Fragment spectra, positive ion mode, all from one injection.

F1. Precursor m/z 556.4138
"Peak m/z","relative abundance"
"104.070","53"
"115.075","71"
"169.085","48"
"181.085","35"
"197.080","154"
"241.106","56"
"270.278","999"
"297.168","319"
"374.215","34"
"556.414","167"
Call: By mass alone: 115.075 C6H11O2+, 104.070 C4H10NO2+. tR 21.6 min.

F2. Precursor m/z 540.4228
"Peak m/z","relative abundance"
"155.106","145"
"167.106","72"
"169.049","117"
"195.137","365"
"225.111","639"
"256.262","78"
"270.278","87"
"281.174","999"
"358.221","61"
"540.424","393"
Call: Best ion formula, uncertain: C31H58NO6+. tR 22.2 min.

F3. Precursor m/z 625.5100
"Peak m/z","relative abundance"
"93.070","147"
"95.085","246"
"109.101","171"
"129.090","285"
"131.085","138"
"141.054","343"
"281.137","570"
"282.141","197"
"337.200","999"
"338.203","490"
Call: By mass alone: 141.054 C7H9O3+, 129.090 C7H13O2+, 95.085 C7H11+. Tentative formulas, best first: C36H69N2O6+ (92% of fragment height). tR 24.1 min.

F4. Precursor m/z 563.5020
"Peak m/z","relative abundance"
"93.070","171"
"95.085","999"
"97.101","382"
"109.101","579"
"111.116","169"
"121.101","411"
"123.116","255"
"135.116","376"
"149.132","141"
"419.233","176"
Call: Best ion formula, uncertain: C36H67O4+. tR 25.0 min.

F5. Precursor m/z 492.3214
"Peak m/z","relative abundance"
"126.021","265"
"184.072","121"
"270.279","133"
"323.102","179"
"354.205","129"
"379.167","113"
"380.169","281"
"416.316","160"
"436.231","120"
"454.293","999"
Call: Best ion formula, uncertain: C28H47NO4P+. Another ion of the same compound would help confirm this. Some main peaks are unassigned, so the spectrum may be mixed. tR 22.7 min.

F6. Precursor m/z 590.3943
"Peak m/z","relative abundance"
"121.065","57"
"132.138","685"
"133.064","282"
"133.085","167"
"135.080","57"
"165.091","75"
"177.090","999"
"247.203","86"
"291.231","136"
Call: By mass alone: 165.091 C10H13O2+, 133.085 C6H13O3+, 132.138 C7H18NO+. tR 22.6 min.

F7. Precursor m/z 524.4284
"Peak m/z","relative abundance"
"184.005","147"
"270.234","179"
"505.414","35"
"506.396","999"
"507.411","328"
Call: Best ion formula, uncertain: C31H58NO5+. This scan alone may not settle the call. tR 24.1 min.

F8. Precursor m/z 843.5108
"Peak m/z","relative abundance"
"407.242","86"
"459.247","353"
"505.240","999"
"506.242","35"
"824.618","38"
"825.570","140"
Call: Best ion formula, uncertain: C46H77NaO10P+. This scan alone may not settle the call. tR 23.8 min.

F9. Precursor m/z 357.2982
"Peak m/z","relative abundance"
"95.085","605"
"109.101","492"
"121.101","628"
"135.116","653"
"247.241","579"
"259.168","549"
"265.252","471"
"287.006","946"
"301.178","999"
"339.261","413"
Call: Ion formula C21H41O4+; adduct and structure open. Class: Glycerolipids. tR 22.4 min.

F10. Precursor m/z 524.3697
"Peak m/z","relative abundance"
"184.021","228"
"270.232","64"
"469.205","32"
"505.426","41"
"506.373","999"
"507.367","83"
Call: Ion formula C26H55NO7P+; adduct and structure open. This scan alone may not settle the call. Some main peaks are unassigned, so the spectrum may be mixed. tR 23.0 min.

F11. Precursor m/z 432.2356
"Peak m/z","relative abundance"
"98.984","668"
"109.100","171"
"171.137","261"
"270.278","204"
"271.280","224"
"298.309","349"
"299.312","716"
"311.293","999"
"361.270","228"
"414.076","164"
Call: By mass alone: 109.100 C8H13+. tR 24.9 min.

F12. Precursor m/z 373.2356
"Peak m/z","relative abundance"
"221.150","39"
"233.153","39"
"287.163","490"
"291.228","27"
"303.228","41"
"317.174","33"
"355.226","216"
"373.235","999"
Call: Precursor loses H2O to 355.226. Ion C23H33O4+, likely [M+H]+ of C23H32O4; structure open. tR 22.0 min.

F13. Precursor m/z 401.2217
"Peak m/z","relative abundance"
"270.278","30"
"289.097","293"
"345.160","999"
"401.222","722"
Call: Precursor loses C4H8 to 345.160. Tentative formulas, best first: C24H34O3P+ (91% of fragment height). tR 24.5 min.

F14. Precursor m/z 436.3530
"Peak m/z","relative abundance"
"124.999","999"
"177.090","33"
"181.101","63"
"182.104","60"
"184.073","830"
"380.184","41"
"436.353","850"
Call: Ion C23H51NO4P+, likely [M+H]+ of C23H50NO4P; structure open. tR 22.0 min.
Candidates, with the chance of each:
- 48% 2-[hydroxy(octadecoxy)phosphoryl]oxyethyl-trimethylazanium, CCCCCCCCCCCCCCCCCCOP(=O)([O-])OCC[N+](C)(C)C as [M+H]+
- 5% CCCCCCCCCCCCCCCCC(C)OP(=O)(O)OCC[N+](C)(C)C as [M+H]+
- 47% other

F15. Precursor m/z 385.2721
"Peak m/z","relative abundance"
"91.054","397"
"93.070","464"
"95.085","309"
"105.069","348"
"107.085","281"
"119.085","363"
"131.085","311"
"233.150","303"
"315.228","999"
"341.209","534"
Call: Ion formula C25H37O3+; adduct and structure open. tR 23.6 min.

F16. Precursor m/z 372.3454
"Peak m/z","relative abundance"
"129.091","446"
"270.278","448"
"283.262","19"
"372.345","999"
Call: Ion formula C22H46NO3+; adduct and structure open. This scan alone may not settle the call. tR 24.6 min.

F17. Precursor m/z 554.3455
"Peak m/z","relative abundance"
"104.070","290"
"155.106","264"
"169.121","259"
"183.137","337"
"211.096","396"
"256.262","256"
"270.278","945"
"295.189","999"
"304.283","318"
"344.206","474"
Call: By mass alone: 104.070 C4H10NO2+. Tentative formulas, best first: C33H48NO6+ (93% of fragment height). tR 23.5 min.

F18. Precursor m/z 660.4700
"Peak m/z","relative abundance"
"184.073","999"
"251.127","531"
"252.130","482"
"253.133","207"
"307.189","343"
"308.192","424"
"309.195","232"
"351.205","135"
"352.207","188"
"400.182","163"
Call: No annotation. tR 21.9 min.

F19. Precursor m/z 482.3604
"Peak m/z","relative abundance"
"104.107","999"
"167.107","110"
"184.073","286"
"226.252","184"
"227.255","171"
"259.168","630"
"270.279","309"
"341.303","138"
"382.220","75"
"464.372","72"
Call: By mass alone: 167.107 C10H15O2+, 104.107 C5H14NO+. Tentative formulas, best first: C24H53NO6P+ (65% of fragment height). tR 24.1 min.

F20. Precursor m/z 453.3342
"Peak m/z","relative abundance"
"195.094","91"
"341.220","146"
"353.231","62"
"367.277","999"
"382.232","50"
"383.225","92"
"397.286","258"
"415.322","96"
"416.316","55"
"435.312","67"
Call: Best ion formula, uncertain: C30H45O3+. This scan alone may not settle the call. Some main peaks are unassigned, so the spectrum may be mixed. tR 23.1 min.

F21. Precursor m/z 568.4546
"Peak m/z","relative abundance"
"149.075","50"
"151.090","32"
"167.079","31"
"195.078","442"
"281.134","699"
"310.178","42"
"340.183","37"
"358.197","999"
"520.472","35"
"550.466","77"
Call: Best ion formula, uncertain: C33H62NO6+. This scan alone may not settle the call. tR 23.2 min.

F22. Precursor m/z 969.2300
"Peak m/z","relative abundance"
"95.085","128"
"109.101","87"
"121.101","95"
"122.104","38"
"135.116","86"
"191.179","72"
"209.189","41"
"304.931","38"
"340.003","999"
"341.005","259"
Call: By mass alone: 121.101 C9H13+, 109.101 C8H13+, 95.085 C7H11+. tR 24.2 min.

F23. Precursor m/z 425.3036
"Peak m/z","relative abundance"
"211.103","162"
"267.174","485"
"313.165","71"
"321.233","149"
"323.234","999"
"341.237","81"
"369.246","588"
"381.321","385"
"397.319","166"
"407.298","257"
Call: Best ion formula, uncertain: C28H41O3+. tR 23.4 min.

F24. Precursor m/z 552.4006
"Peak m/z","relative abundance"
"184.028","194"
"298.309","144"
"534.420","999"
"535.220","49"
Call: Ion formula C28H59NO7P+; adduct and structure open. This scan alone may not settle the call. Some main peaks are unassigned, so the spectrum may be mixed. tR 25.0 min.

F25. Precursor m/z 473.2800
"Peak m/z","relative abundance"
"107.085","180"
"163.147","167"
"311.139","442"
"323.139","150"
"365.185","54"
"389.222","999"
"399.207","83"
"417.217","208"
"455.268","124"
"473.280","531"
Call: Precursor loses H2O to 455.268, C4H8 to 417.217. By mass alone: 163.147 C12H19+, 107.085 C8H11+. Tentative formulas, best first: C28H42O4P+ (97% of fragment height). The first would be C28H41O4P as [M+H]+. tR 21.1 min.

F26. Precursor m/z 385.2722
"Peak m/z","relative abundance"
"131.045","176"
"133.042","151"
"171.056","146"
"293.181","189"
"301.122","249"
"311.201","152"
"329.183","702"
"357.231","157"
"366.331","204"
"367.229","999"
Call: Ion formula C25H37O3+; adduct and structure open. This scan alone may not settle the call. Some main peaks are unassigned, so the spectrum may be mixed. tR 21.9 min.

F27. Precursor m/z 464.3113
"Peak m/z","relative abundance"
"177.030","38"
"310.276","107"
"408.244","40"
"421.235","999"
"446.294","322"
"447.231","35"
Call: Ion formula C23H47NO6P+; adduct and structure open. This scan alone may not settle the call. Some main peaks are unassigned, so the spectrum may be mixed. tR 22.0 min.

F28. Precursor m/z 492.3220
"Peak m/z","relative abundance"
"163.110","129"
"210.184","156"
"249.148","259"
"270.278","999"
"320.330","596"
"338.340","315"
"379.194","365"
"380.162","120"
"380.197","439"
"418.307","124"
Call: Best ion formula, uncertain: C28H47NO4P+. Another ion of the same compound would help confirm this. tR 25.0 min.

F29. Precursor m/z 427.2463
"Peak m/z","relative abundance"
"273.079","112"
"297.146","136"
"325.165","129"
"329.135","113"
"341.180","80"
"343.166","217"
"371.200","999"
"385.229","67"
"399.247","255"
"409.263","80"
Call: Ion formula C26H35O5+; adduct and structure open. This scan alone may not settle the call. tR 22.1 min.

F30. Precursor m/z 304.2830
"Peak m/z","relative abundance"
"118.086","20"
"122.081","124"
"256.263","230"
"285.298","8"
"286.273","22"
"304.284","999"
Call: [M+H]+ of C17H37NO3; a weak lead is N,N-bis(2-hydroxyethyl)tridecan-1-amine oxide, CCCCCCCCCCCCC[N+]([O-])(CCO)CCO or something close to it. Class: Organonitrogen compounds. tR 24.8 min.
Candidates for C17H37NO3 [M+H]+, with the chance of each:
- 39% N,N-bis(2-hydroxyethyl)tridecan-1-amine oxide, CCCCCCCCCCCCC[N+]([O-])(CCO)CCO
- 61% other

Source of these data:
Organism or sample type: Homo sapiens
Mass spectrometer: LTQ Orbitrap Velos
Preparation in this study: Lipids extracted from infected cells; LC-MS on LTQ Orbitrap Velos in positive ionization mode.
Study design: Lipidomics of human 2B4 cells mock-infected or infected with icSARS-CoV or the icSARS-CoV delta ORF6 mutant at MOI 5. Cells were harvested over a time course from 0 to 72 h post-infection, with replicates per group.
Strain: 2B4
Dose: MOI 5
Treatment: mock infection
Method: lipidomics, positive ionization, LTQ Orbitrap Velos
Material: cells
Time: 24 h post-infection
Title: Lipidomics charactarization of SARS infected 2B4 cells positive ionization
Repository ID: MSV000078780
